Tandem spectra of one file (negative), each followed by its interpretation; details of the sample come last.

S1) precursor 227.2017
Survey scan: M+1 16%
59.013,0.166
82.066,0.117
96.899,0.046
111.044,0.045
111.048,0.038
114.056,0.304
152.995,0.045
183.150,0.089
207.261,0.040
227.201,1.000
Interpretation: Likely formula C14H28O2 ([M-H]-, ion C14H27O2-). Elutes at 2.9 min. CE 35.

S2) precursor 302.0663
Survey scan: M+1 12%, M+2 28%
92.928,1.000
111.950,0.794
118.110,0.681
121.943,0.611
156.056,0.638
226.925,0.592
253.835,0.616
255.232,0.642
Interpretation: Reads as inorganic or metal-containing ion. Estimated probability 0.65. Elutes at 3.0 min. CE 35.

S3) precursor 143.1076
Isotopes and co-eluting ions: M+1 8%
50.028,0.034
59.014,0.925 [C2H3O2- (C6H12 lost)]
110.934,0.043
124.095,0.037
143.107,1.000 [precursor]
Interpretation: Likely formula C8H16O2 ([M-H]-, ion C8H15O2-). Estimated probability 0.79. Elutes at 3.0 min. CE 35.
Chance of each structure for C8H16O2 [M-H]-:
  Hexyl acetate, CCCCCCOC(C)=O: 0.09
  octanoate, CCCCCCCC(=O)O: 0.09
  none of these: 0.82

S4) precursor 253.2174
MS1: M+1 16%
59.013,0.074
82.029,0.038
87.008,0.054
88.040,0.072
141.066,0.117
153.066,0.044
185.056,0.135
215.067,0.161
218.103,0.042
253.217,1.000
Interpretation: The ion is C16H29O2-. Elutes at 2.9 min. CE 35.

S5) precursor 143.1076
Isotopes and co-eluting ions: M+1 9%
57.087,0.033
59.014,1.000 [C2H3O2- (C6H12 lost)]
82.867,0.027
82.928,0.028
143.107,0.906 [precursor]
Interpretation: Likely formula C8H16O2 ([M-H]-, ion C8H15O2-). Estimated probability 0.78. Elutes at 2.9 min. CE 35.
Chance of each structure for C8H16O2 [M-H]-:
  Hexyl acetate, CCCCCCOC(C)=O: 0.25
  none of these: 0.75

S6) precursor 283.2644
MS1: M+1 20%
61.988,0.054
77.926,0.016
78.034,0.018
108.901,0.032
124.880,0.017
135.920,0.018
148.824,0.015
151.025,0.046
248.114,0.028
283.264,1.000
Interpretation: Tentative composition C18H35O2-. Elutes at 3.0 min. CE 35.

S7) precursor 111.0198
57.931,0.074
67.030,1.000 [C3H3N2- (CO2 lost)]
68.033,0.147
111.019,0.292 [precursor]
Interpretation: Tentative composition C4H3N2O2-. Estimated probability 0.68. The spectrum may be mixed. Elutes at 2.9 min. CE 35.

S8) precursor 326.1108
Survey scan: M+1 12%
59.014,0.048 [C2H3O2-]
134.047,1.000 [C5H4N5- deprotonated adenine]
244.130,0.024
266.089,0.025
Interpretation: [M+CH3COO]- of C10H13N5O4, probably Adenosine, Nc1ncnc2c1ncn2C1OC(CO)C(O)C1O. Likely class: Purine nucleosides. Estimated probability 0.72. Elutes at 2.9 min. CE 35.
Chance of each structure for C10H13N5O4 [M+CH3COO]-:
  Adenosine, Nc1ncnc2c1ncn2C1OC(CO)C(O)C1O: 0.72
  none of these: 0.28

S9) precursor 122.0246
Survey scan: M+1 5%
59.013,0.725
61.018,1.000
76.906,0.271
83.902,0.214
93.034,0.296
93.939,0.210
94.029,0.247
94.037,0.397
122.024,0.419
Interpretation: Tentative composition C6H4NO2-. A better scan would help confirm this. Elutes at 2.9 min. CE 35.

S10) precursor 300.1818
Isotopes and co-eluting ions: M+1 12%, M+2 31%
51.038,0.143
63.999,0.119
84.960,0.153
94.924,0.130
95.019,0.131
99.008,1.000 [C4H3O3-]
279.880,0.149
Interpretation: Tentative composition C15H26NO5-. Estimated probability 0.65. Elutes at 2.9 min. CE 35.

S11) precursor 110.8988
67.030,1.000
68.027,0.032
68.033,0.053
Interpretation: Reads as inorganic or metal-containing ion. A better scan would help confirm this. Estimated probability 0.78. The spectrum may be mixed. Elutes at 3.0 min. CE 35.

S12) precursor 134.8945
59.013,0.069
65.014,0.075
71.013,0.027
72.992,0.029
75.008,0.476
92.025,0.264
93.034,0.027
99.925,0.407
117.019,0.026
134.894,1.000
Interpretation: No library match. Formula: undetermined. Elutes at 2.9 min. CE 35.

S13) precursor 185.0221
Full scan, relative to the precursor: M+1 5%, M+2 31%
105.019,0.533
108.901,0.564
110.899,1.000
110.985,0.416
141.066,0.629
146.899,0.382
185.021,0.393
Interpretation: Reads as inorganic or metal-containing ion. Estimated probability 0.80. Elutes at 3.0 min. CE 35.

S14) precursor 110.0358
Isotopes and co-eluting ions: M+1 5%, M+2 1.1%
58.910,0.021
67.030,1.000 [C3H3N2- (HNCO lost)]
74.015,0.022
110.036,0.370 [precursor]
Interpretation: Likely formula C4H5N3O ([M-H]-, ion C4H4N3O-). A better scan would help confirm this. Estimated probability 0.90. Elutes at 2.9 min. CE 35.
Chance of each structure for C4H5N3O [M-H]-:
  Cytosine, N=c1ccnc(O)[nH]1: 0.13
  Isocytosine, Nc1nc(=O)cc[nH]1: 0.06
  none of these: 0.81

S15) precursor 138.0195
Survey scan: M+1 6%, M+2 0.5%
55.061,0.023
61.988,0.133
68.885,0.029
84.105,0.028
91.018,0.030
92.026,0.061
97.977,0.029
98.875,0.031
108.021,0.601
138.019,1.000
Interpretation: The ion is C6H4NO3-. Elutes at 3.0 min. CE 35.

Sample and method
Source: Vibrio cholerae
Mass spectrometer: Thermo Fusion Orbitrap
Method: hilic neg
Strain: N16961 background
Material: bacterial cells
Sample: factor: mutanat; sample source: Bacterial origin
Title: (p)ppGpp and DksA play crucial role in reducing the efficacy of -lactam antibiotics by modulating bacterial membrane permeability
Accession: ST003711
